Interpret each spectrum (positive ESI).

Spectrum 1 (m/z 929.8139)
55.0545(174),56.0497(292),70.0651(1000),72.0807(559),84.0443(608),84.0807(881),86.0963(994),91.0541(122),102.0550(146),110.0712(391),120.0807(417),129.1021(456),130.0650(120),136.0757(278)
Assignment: Small ions: 130.0650 C9H8N+, 120.0807 C8H10N+, 102.0550 C4H8NO2+, 91.0541 C7H7+, 86.0963 C5H12N+, 84.0807 C5H10N+, 84.0443 C4H6NO+, 72.0807 C4H10N+, 70.0651 C4H8N+, 56.0497 C3H6N+, 55.0545 C4H7+. No formula scored well. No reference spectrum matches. RT 5.1 min.

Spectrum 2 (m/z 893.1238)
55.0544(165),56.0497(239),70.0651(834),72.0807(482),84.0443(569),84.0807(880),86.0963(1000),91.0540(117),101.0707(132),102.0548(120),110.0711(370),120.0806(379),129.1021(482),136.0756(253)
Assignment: Small ions: 120.0806 C8H10N+, 102.0548 C4H8NO2+, 101.0707 C4H9N2O+, 91.0540 C7H7+, 86.0963 C5H12N+, 84.0807 C5H10N+, 84.0443 C4H6NO+, 72.0807 C4H10N+, 70.0651 C4H8N+, 56.0497 C3H6N+, 55.0544 C4H7+. No formula scored well. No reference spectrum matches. RT 5.1 min.

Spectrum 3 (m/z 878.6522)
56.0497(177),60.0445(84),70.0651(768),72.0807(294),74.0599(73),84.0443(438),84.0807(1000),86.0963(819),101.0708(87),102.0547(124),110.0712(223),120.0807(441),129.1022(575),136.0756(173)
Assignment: Small ions: 120.0807 C8H10N+, 102.0547 C4H8NO2+, 101.0708 C4H9N2O+, 86.0963 C5H12N+, 84.0807 C5H10N+, 84.0443 C4H6NO+, 74.0599 C3H8NO+, 72.0807 C4H10N+, 70.0651 C4H8N+, 60.0445 C2H6NO+, 56.0497 C3H6N+. No formula scored well. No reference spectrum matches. RT 5.1 min.

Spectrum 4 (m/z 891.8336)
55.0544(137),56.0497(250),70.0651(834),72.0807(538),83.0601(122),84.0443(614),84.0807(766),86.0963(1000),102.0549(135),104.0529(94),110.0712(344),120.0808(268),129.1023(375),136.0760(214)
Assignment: Small ions: 136.0760 C8H10NO+, 129.1023 C6H13N2O+, 120.0808 C8H10N+, 102.0549 C4H8NO2+, 86.0963 C5H12N+, 84.0807 C5H10N+, 84.0443 C4H6NO+, 83.0601 C4H7N2+, 72.0807 C4H10N+, 70.0651 C4H8N+, 56.0497 C3H6N+, 55.0544 C4H7+. No formula scored well. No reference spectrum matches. RT 5.2 min.

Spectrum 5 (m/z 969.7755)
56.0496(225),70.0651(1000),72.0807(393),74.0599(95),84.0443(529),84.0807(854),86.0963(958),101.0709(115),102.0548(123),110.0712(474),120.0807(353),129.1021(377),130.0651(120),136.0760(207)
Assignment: Small ions: 136.0760 C8H10NO+, 130.0651 C9H8N+, 120.0807 C8H10N+, 102.0548 C4H8NO2+, 101.0709 C4H9N2O+, 86.0963 C5H12N+, 84.0807 C5H10N+, 84.0443 C4H6NO+, 74.0599 C3H8NO+, 72.0807 C4H10N+, 70.0651 C4H8N+, 56.0496 C3H6N+. No formula scored well. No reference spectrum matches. RT 5.2 min.

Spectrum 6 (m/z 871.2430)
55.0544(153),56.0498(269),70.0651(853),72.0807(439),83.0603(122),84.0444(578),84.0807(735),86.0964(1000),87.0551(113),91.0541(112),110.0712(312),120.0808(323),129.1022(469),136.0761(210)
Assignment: Small ions: 136.0761 C8H10NO+, 120.0808 C8H10N+, 91.0541 C7H7+, 87.0551 C3H7N2O+, 86.0964 C5H12N+, 84.0807 C5H10N+, 84.0444 C4H6NO+, 83.0603 C4H7N2+, 72.0807 C4H10N+, 70.0651 C4H8N+, 56.0498 C3H6N+, 55.0544 C4H7+. No formula scored well. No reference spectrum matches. RT 5.2 min.

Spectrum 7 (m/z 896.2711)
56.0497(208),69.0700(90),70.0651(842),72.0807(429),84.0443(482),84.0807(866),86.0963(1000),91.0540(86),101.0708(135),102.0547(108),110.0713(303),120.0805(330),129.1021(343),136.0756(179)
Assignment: Small ions: 120.0805 C8H10N+, 102.0547 C4H8NO2+, 101.0708 C4H9N2O+, 91.0540 C7H7+, 86.0963 C5H12N+, 84.0807 C5H10N+, 84.0443 C4H6NO+, 72.0807 C4H10N+, 70.0651 C4H8N+, 69.0700 C5H9+, 56.0497 C3H6N+. No formula scored well. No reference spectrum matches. RT 5.2 min.

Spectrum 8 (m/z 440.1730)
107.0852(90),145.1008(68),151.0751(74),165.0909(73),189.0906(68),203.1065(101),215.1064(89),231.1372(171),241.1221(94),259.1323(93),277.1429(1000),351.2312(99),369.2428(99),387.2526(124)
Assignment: Small ions: 145.1008 C11H13+, 107.0852 C8H11+. Formula candidates: C24H27ClN3O3+ (81% of fragment height). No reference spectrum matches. RT 5.2 min.

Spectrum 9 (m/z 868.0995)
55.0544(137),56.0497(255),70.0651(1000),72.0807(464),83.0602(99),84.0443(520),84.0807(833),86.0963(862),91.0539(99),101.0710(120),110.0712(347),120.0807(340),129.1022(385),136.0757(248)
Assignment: Small ions: 136.0757 C8H10NO+, 120.0807 C8H10N+, 101.0710 C4H9N2O+, 91.0539 C7H7+, 86.0963 C5H12N+, 84.0807 C5H10N+, 84.0443 C4H6NO+, 83.0602 C4H7N2+, 72.0807 C4H10N+, 70.0651 C4H8N+, 56.0497 C3H6N+, 55.0544 C4H7+. No formula scored well. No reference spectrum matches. RT 5.2 min.

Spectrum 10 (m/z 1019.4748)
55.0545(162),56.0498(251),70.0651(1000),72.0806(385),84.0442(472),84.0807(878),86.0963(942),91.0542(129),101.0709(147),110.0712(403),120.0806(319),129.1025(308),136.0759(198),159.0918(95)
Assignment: Small ions: 159.0918 C10H11N2+, 136.0759 C8H10NO+, 129.1025 C6H13N2O+, 120.0806 C8H10N+, 101.0709 C4H9N2O+, 91.0542 C7H7+, 86.0963 C5H12N+, 84.0807 C5H10N+, 84.0442 C4H6NO+, 72.0806 C4H10N+, 70.0651 C4H8N+, 56.0498 C3H6N+, 55.0545 C4H7+. No formula scored well. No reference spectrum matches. RT 5.2 min.

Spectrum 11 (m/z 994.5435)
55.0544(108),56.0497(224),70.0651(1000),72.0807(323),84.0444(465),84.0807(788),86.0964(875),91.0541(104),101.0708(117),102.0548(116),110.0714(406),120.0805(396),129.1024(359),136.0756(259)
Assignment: Small ions: 129.1024 C6H13N2O+, 120.0805 C8H10N+, 102.0548 C4H8NO2+, 101.0708 C4H9N2O+, 91.0541 C7H7+, 86.0964 C5H12N+, 84.0807 C5H10N+, 84.0444 C4H6NO+, 72.0807 C4H10N+, 70.0651 C4H8N+, 56.0497 C3H6N+, 55.0544 C4H7+. No formula scored well. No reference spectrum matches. RT 5.2 min.

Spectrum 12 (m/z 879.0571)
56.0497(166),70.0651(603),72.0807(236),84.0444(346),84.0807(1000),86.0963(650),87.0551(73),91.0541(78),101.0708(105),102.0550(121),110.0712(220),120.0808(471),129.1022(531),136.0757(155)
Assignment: Small ions: 120.0808 C8H10N+, 102.0550 C4H8NO2+, 101.0708 C4H9N2O+, 91.0541 C7H7+, 87.0551 C3H7N2O+, 86.0963 C5H12N+, 84.0807 C5H10N+, 84.0444 C4H6NO+, 72.0807 C4H10N+, 70.0651 C4H8N+, 56.0497 C3H6N+. No formula scored well. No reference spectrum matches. RT 5.3 min.

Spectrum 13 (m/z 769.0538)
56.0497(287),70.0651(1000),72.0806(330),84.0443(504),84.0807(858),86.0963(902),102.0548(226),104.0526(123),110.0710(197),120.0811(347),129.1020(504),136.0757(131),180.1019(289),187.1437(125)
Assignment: Small ions: 136.0757 C8H10NO+, 120.0811 C8H10N+, 110.0710 C5H8N3+, 102.0548 C4H8NO2+, 86.0963 C5H12N+, 84.0807 C5H10N+, 84.0443 C4H6NO+, 72.0806 C4H10N+, 70.0651 C4H8N+, 56.0497 C3H6N+. No formula scored well. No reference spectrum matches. RT 5.3 min.

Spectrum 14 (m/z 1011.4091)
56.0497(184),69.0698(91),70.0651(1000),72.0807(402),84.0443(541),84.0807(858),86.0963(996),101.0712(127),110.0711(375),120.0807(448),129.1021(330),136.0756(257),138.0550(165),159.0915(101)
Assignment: Small ions: 159.0915 C10H11N2+, 138.0550 C7H8NO2+, 120.0807 C8H10N+, 101.0712 C4H9N2O+, 86.0963 C5H12N+, 84.0807 C5H10N+, 84.0443 C4H6NO+, 72.0807 C4H10N+, 70.0651 C4H8N+, 69.0698 C5H9+, 56.0497 C3H6N+. No formula scored well. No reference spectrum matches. RT 5.4 min.

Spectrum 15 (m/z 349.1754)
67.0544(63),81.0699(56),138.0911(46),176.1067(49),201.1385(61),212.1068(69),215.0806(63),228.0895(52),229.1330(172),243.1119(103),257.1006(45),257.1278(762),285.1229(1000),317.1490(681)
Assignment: Ion C18H25N2O5+, likely [M+H]+ of C18H24N2O5; structure open. (p = 0.89). RT 5.4 min.
Fragment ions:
  67.0544 C5H7+
  81.0699 C6H9+
  138.0911 C8H12NO+
  176.1067 C11H14NO+
  201.1385 C13H17N2+
  212.1068 C14H14NO+
  215.0806 C12H11N2O2+
  229.1330 C14H17N2O+
  243.1119 C14H15N2O2+
  257.1278 C15H17N2O2+ (C3H8O3 lost)
  285.1229 C16H17N2O3+ (C2H8O2 lost)
  317.1490 C17H21N2O4+ (CH4O lost)

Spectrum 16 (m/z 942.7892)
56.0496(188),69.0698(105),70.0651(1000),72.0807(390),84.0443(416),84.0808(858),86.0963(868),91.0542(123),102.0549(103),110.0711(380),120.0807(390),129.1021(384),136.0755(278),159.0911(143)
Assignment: Small ions: 159.0911 C10H11N2+, 120.0807 C8H10N+, 102.0549 C4H8NO2+, 91.0542 C7H7+, 86.0963 C5H12N+, 84.0808 C5H10N+, 84.0443 C4H6NO+, 72.0807 C4H10N+, 70.0651 C4H8N+, 69.0698 C5H9+, 56.0496 C3H6N+. No formula scored well. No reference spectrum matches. RT 5.5 min.

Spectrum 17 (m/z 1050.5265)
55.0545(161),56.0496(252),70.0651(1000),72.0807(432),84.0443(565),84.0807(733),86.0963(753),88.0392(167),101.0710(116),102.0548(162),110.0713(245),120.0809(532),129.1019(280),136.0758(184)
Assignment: Small ions: 136.0758 C8H10NO+, 120.0809 C8H10N+, 102.0548 C4H8NO2+, 101.0710 C4H9N2O+, 88.0392 C3H6NO2+, 86.0963 C5H12N+, 84.0807 C5H10N+, 84.0443 C4H6NO+, 72.0807 C4H10N+, 70.0651 C4H8N+, 56.0496 C3H6N+, 55.0545 C4H7+. No formula scored well. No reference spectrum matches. RT 5.5 min.

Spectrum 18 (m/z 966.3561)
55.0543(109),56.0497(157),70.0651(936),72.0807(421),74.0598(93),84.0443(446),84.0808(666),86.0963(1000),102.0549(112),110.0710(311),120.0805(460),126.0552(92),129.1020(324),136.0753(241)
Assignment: Small ions: 126.0552 C6H8NO2+, 120.0805 C8H10N+, 110.0710 C5H8N3+, 102.0549 C4H8NO2+, 86.0963 C5H12N+, 84.0808 C5H10N+, 84.0443 C4H6NO+, 74.0598 C3H8NO+, 72.0807 C4H10N+, 70.0651 C4H8N+, 56.0497 C3H6N+, 55.0543 C4H7+. No formula scored well. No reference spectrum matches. RT 5.6 min.

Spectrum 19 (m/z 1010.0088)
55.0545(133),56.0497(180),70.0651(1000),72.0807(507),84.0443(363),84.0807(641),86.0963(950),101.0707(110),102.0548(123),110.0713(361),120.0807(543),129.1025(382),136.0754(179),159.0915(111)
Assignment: Small ions: 159.0915 C10H11N2+, 129.1025 C6H13N2O+, 120.0807 C8H10N+, 102.0548 C4H8NO2+, 101.0707 C4H9N2O+, 86.0963 C5H12N+, 84.0807 C5H10N+, 84.0443 C4H6NO+, 72.0807 C4H10N+, 70.0651 C4H8N+, 56.0497 C3H6N+, 55.0545 C4H7+. No formula scored well. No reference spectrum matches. RT 5.6 min.

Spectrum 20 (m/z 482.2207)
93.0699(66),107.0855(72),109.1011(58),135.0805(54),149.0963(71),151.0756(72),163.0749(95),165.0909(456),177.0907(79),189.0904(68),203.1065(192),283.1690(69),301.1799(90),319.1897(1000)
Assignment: Small ions: 149.0963 C10H13O+, 135.0805 C9H11O+, 109.1011 C8H13+, 107.0855 C8H11+, 93.0699 C7H9+. Formula candidates: C24H36NO7S+ (100% of fragment height). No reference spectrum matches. RT 5.9 min.

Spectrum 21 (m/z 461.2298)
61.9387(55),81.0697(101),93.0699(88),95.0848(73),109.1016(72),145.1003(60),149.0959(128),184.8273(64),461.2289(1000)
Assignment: Ion C24H38KO6+, likely [M+K]+ of C24H38O6; structure open. Another ion of the same compound would help confirm this. (p = 0.84). RT 6.0 min.
Fragment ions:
  81.0697 C6H9+
  93.0699 C7H9+
  95.0848 C7H11+
  109.1016 C8H13+
  145.1003 C11H13+
  149.0959 C10H13O+
  461.2289 C24H38KO6+ precursor

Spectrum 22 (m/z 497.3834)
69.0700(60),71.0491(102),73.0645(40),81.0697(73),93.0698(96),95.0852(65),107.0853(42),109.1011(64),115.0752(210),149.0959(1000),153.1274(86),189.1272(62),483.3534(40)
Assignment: Ion formula probably C29H53O6+. (p = 0.59). RT 6.7 min.
Fragment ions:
  69.0700 C5H9+
  71.0491 C4H7O+
  73.0645 C4H9O+
  81.0697 C6H9+
  93.0698 C7H9+
  95.0852 C7H11+
  107.0853 C8H11+
  109.1011 C8H13+
  115.0752 C6H11O2+
  149.0959 C10H13O+
  153.1274 C10H17O+
  189.1272 C13H17O+

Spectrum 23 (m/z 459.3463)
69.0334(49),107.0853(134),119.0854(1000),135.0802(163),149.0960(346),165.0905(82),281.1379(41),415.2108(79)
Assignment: Ion formula probably C29H47O4+. (p = 0.89). RT 6.8 min.
Fragment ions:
  69.0334 C4H5O+
  107.0853 C8H11+
  119.0854 C9H11+
  135.0802 C9H11O+
  149.0960 C10H13O+
  165.0905 C10H13O2+

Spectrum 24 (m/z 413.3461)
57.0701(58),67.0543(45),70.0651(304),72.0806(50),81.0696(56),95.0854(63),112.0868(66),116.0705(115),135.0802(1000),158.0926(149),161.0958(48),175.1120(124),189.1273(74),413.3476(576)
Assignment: [M+H]+ of C22H44N4O3; a weak lead is C16:0 N-Acyl Arginine, CCCCCCCCCCCCCCCC(=O)NC(CCCN=C(N)N)C(=O)O or something close to it. Class: Carboxylic acids and derivatives. (p = 0.67). RT 6.9 min.
Structure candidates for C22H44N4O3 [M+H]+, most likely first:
  C16:0 N-Acyl Arginine, CCCCCCCCCCCCCCCC(=O)NC(CCCN=C(N)N)C(=O)O, p=0.22
  other, p=0.78
Fragment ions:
  57.0701 C4H9+
  67.0543 C5H7+
  70.0651 C4H8N+
  72.0806 C4H10N+
  81.0696 C6H9+
  95.0854 C7H11+
  112.0868 C5H10N3+
  116.0705 C5H10NO2+
  135.0802 C9H11O+
  158.0926 C6H12N3O2+
  161.0958 C11H13O+
  175.1120 C12H15O+
  189.1273 C13H17O+
  413.3476 C22H45N4O3+ precursor

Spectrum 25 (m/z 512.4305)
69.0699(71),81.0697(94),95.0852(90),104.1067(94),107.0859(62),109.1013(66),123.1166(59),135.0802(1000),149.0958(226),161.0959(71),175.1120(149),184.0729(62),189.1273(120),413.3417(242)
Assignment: Formula candidates: C30H58NO5+ (93% of fragment height). If C30H58NO5+: peaks explained: 413.3417 C28H45O2+, 189.1273 C13H17O+, 175.1120 C12H15O+, 161.0959 C11H13O+, 149.0958 C10H13O+, 135.0802 C9H11O+, 123.1166 C9H15+, 109.1013 C8H13+, 107.0859 C8H11+, 95.0852 C7H11+, 81.0697 C6H9+, 69.0699 C5H9+. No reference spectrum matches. RT 6.9 min.

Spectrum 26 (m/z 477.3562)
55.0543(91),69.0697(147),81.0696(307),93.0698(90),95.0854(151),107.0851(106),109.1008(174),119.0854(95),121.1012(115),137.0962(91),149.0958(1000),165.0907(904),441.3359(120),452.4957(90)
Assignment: Ion C29H49O5+, likely [M+H]+ of C29H48O5; structure open. Class: Prenol lipids. (p = 0.86). RT 6.9 min.
Fragment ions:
  55.0543 C4H7+
  69.0697 C5H9+
  81.0696 C6H9+
  93.0698 C7H9+
  95.0854 C7H11+
  107.0851 C8H11+
  109.1008 C8H13+
  119.0854 C9H11+
  121.1012 C9H13+
  137.0962 C9H13O+
  149.0958 C10H13O+
  165.0907 C10H13O2+
  441.3359 C29H45O3+ (2 H2O lost)

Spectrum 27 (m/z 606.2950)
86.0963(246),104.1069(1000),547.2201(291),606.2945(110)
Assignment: Probably LPC 22:6, C30H50NO7P, as [M+K]+. Another ion of the same compound would help confirm this. (p = 0.78). RT 7.3 min.
Fragment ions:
  86.0963 C5H12N+
  104.1069 C5H14NO+
  547.2201 C27H41KO7P+ (C3H9N lost)
  606.2945 C30H50KNO7P+ precursor

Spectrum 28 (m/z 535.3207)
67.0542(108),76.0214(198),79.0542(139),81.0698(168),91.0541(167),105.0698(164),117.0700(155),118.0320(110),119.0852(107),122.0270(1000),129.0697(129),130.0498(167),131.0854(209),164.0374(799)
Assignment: Small ions: 131.0854 C10H11+, 130.0498 C5H8NO3+, 129.0697 C10H9+, 119.0852 C9H11+, 117.0700 C9H9+, 105.0698 C8H9+, 91.0541 C7H7+, 81.0698 C6H9+, 79.0542 C6H7+, 67.0542 C5H7+. Formula candidates: C29H47N2O5S+ (100% of fragment height). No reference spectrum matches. RT 7.6 min.

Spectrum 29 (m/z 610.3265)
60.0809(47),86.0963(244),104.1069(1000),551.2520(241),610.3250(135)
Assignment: Probably LPC 22:4, C30H54NO7P, as [M+K]+. (p = 0.77). RT 7.8 min.
Fragment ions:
  60.0809 C3H10N+
  86.0963 C5H12N+
  104.1069 C5H14NO+
  551.2520 C27H45KO7P+ (C3H9N lost)
  610.3250 C30H54KNO7P+ precursor

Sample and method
Source: Mus musculus
MS platform: Q Exactive
Title: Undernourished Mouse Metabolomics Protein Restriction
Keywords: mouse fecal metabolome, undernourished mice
